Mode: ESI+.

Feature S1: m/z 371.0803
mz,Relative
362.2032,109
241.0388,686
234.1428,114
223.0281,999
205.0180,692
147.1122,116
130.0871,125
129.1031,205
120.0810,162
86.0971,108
Low-mass fragments fit 120.0810 C8H10N+, 86.0971 C5H12N+. Formula: undetermined. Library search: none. Observed at 155 s.

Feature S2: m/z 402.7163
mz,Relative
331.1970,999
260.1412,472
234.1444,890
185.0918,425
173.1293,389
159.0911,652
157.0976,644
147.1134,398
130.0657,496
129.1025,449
Low-mass fragments fit 173.1293 C8H17N2O2+, 157.0976 C7H13N2O2+, 147.1134 C6H15N2O2+, 130.0657 C9H8N+, 129.1025 C6H13N2O+. Formula: undetermined. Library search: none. Observed at 156 s.

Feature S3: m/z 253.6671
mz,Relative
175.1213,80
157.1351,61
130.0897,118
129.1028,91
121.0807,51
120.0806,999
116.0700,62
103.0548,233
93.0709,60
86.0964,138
Formula: undetermined. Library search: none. Observed at 157 s.

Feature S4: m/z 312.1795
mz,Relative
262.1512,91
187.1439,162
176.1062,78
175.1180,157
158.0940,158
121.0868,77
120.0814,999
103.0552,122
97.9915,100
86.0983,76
Low-mass fragments fit 120.0814 C8H10N+. Formula: undetermined. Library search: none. Observed at 159 s.

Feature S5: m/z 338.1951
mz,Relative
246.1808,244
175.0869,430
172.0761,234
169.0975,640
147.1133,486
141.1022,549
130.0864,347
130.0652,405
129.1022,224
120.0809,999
Low-mass fragments fit 147.1133 C6H15N2O2+, 141.1022 C7H13N2O+, 130.0864 C6H12NO2+, 130.0652 C9H8N+, 129.1022 C6H13N2O+, 120.0809 C8H10N+. Formula: undetermined. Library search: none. Observed at 160 s.

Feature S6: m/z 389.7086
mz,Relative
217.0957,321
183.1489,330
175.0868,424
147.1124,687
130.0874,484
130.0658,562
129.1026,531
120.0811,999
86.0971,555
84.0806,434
Low-mass fragments fit 147.1124 C6H15N2O2+, 130.0658 C9H8N+, 129.1026 C6H13N2O+, 120.0811 C8H10N+, 84.0806 C5H10N+. Formula: undetermined. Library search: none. Observed at 162 s.

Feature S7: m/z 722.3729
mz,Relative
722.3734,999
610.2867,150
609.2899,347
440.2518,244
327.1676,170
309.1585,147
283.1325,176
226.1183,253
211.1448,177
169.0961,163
Likely formula C33H51N7O11 ([M+H]+, ion C33H52N7O11+). (p = 0.85). Observed at 163 s.
Assigned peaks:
- 722.3734 precursor
- 610.2867 C31H40N5O8+
- 440.2518 C20H34N5O6+
- 327.1676 C14H23N4O5+
- 283.1325 C18H19O3+
- 226.1183 C10H16N3O3+
- 211.1448 C11H19N2O2+
- 169.0961 C6H11N5O+•

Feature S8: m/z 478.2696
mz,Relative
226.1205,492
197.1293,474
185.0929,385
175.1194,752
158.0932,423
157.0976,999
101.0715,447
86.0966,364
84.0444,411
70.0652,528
Low-mass fragments fit 157.0976 C7H13N2O2+, 101.0715 C4H9N2O+, 86.0966 C5H12N+, 84.0444 C4H6NO+, 70.0652 C4H8N+. Formula: undetermined. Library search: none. Observed at 165 s.

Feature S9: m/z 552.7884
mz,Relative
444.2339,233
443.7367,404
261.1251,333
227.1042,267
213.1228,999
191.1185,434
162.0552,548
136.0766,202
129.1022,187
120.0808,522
Low-mass fragments fit 129.1022 C6H13N2O+, 120.0808 C8H10N+. Formula: undetermined. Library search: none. Observed at 165 s.

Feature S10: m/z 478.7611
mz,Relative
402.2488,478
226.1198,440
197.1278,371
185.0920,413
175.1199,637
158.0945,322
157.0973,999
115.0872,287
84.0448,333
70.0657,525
Low-mass fragments fit 157.0973 C7H13N2O2+, 115.0872 C5H11N2O+, 84.0448 C4H6NO+, 70.0657 C4H8N+. Formula: undetermined. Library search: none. Observed at 168 s.

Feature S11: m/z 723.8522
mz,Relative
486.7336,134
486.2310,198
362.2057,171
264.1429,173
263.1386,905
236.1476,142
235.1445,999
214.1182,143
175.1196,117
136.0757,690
Low-mass fragments fit 136.0757 C8H10NO+. Formula: undetermined. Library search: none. Observed at 170 s.

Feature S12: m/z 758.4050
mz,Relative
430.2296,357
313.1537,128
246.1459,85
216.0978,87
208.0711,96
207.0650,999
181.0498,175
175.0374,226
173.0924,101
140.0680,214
Low-mass fragments fit 173.0924 C7H13N2O3+. Formula: undetermined. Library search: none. Observed at 171 s.

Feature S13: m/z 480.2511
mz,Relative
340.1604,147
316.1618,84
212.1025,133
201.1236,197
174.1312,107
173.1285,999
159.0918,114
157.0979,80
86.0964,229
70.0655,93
Low-mass fragments fit 173.1285 C8H17N2O2+, 159.0918 C10H11N2+, 157.0979 C7H13N2O2+, 86.0964 C5H12N+, 70.0655 C4H8N+. Formula: undetermined. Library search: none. Observed at 171 s.

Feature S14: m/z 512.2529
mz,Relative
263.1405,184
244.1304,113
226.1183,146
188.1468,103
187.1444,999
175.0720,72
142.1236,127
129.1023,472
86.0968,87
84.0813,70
Low-mass fragments fit 129.1023 C6H13N2O+, 86.0968 C5H12N+, 84.0813 C5H10N+. Formula: undetermined. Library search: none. Observed at 173 s.

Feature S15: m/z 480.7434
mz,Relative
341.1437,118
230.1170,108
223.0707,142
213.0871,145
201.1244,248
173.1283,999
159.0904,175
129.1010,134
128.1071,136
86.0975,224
Low-mass fragments fit 128.1071 C7H14NO+. Formula: undetermined. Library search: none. Observed at 176 s.

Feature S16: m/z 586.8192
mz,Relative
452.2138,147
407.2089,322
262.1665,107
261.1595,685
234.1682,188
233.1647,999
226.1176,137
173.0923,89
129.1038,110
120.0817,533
Low-mass fragments fit 173.0923 C7H13N2O3+. Formula: undetermined. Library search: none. Observed at 178 s.

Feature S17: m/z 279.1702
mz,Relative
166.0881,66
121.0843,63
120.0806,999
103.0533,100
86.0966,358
Tentatively H-Phe-Leu-OH, CC(C)CC(NC(=O)C(N)Cc1ccccc1)C(=O)O or a related isomer (C15H22N2O3, [M+H]+). Class: Carboxylic acids and derivatives. (p = 0.55). Observed at 179 s.
Assigned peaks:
- 120.0806 C8H10N+
- 86.0966 C5H12N+

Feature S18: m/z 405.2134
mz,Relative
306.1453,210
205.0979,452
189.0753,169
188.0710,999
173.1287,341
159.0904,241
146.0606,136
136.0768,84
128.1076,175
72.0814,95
[M+H]+ of C20H28N4O5; probably CC(C)C(N)C(=O)NC(C(=O)NC(Cc1c[nH]c2ccccc12)C(=O)O)C(C)O or a near isomer. (p = 0.73). Observed at 180 s.
Possible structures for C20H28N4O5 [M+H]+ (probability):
- CC(C)C(N)C(=O)NC(C(=O)NC(Cc1c[nH]c2ccccc12)C(=O)O)C(C)O 0.73
- something else 0.27
Assigned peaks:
- 306.1453 C15H20N3O4+ (loss of C5H9NO)
- 205.0979 C11H13N2O2+
- 188.0710 C11H10NO2+
- 173.1287 C8H17N2O2+
- 146.0606 C9H8NO+
- 136.0768 C8H10NO+
- 128.1076 C7H14NO+
- 72.0814 C4H10N+

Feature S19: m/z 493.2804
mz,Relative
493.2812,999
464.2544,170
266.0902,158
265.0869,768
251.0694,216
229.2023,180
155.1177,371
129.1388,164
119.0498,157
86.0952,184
Likely formula C28H36N4O4 ([M+H]+, ion C28H37N4O4+). A better scan would help confirm this. (p = 0.84). Observed at 180 s.
Possible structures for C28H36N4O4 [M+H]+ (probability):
- O=C1C2c3cc(ccc3OC2c2ccc(O)cc2)C2CC(O)=NCCCN1CCCCNCCCN2 0.22
- O=C1CC2NCCCNCCCCN(CCCN1)C(=O)C=Cc1ccc(O)c(c1)Oc1ccc2cc1 0.12
- O=C1CC2NCCCNCCCCN(CCCN1)C(=O)C1c3c(cccc32)OC1c1ccc(O)cc1 0.12
- something else 0.54
Assigned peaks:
- 493.2812 precursor
- 464.2544 C27H34N3O4+ (loss of CH3N)
- 265.0869 C17H13O3+
- 251.0694 C14H9N3O2+•
- 229.2023 C11H25N4O+
- 155.1177 C8H15N2O+
- 129.1388 C7H17N2+
- 119.0498 C8H7O+

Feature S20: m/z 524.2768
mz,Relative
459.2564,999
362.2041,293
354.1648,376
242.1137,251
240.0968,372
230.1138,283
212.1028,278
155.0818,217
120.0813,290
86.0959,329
Low-mass fragments fit 155.0818 C7H11N2O2+, 120.0813 C8H10N+, 86.0959 C5H12N+. Formula: undetermined. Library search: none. Observed at 183 s.

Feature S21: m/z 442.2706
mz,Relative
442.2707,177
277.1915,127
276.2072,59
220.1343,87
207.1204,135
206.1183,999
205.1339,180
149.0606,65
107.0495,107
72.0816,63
Likely formula C25H35N3O4 ([M+H]+, ion C25H36N3O4+). Class: Phenols. (p = 0.86). Observed at 184 s.
Possible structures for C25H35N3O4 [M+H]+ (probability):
- NCCCCN(CCCNC(=O)CCc1ccc(O)cc1)C(=O)CCc1ccc(O)cc1 (in silico) 0.11
- O=C(CCc1ccc(O)cc1)NCCCCNCCCNC(=O)CCc1ccc(O)cc1 (in silico) 0.05
- something else 0.84
Assigned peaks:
- 442.2707 precursor
- 277.1915 C16H25N2O2+
- 276.2072 C16H26N3O+
- 220.1343 C13H18NO2+
- 206.1183 C12H16NO2+
- 205.1339 C12H17N2O+
- 149.0606 C9H9O2+
- 107.0495 C7H7O+
- 72.0816 C4H10N+

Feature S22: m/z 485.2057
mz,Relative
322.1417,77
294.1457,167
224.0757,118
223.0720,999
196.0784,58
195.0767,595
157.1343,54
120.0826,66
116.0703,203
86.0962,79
Low-mass fragments fit 157.1343 C8H17N2O+, 116.0703 C5H10NO2+, 86.0962 C5H12N+. Formula: undetermined. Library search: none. Observed at 185 s.

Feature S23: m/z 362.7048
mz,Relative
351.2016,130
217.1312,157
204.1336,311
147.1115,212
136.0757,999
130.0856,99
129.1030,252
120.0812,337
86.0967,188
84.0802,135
Low-mass fragments fit 136.0757 C8H10NO+, 129.1030 C6H13N2O+, 120.0812 C8H10N+, 86.0967 C5H12N+. Formula: undetermined. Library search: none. Observed at 188 s.

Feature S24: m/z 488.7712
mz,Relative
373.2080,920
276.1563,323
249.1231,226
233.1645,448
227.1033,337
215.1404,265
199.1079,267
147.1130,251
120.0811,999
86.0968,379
Low-mass fragments fit 147.1130 C6H15N2O2+, 120.0811 C8H10N+, 86.0968 C5H12N+. Formula: undetermined. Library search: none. Observed at 196 s.

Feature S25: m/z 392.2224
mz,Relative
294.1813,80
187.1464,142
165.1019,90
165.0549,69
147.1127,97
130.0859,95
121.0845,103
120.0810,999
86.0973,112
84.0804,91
Low-mass fragments fit 147.1127 C6H15N2O2+, 120.0810 C8H10N+, 84.0804 C5H10N+. Formula: undetermined. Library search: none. Observed at 197 s.

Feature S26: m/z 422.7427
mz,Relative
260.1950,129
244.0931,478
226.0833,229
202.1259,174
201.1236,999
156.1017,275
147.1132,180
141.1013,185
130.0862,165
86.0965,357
Low-mass fragments fit 156.1017 C8H14NO2+, 147.1132 C6H15N2O2+, 130.0862 C6H12NO2+, 86.0965 C5H12N+. Formula: undetermined. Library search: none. Observed at 197 s.

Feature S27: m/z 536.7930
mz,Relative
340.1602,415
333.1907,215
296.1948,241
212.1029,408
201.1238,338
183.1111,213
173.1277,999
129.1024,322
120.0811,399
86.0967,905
Low-mass fragments fit 129.1024 C6H13N2O+, 120.0811 C8H10N+, 86.0967 C5H12N+. Formula: undetermined. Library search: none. Observed at 198 s.

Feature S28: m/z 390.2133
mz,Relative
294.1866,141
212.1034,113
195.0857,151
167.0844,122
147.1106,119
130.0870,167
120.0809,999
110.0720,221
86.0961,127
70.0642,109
Low-mass fragments fit 120.0809 C8H10N+, 86.0961 C5H12N+. Formula: undetermined. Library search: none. Observed at 199 s.

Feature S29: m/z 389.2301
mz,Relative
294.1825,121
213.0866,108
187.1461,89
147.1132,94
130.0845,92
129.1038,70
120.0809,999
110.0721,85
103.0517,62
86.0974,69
Low-mass fragments fit 147.1132 C6H15N2O2+, 120.0809 C8H10N+. Formula: undetermined. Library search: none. Observed at 200 s.

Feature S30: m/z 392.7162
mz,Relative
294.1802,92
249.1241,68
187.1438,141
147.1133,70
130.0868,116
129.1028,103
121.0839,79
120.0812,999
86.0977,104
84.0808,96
Low-mass fragments fit 147.1133 C6H15N2O2+, 130.0868 C6H12NO2+, 129.1028 C6H13N2O+, 120.0812 C8H10N+, 84.0808 C5H10N+. Formula: undetermined. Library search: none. Observed at 201 s.

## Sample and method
Species: Acinonyx jubatus
Acquired on: maXis
Preparation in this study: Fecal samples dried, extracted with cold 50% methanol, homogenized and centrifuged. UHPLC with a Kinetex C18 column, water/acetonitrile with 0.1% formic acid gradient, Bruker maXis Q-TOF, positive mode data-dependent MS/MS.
Material: feces
Extract: 50% methanol
Method: C18 UHPLC, maXis Q-TOF, positive mode
Treatment: diet transition phase 3
Data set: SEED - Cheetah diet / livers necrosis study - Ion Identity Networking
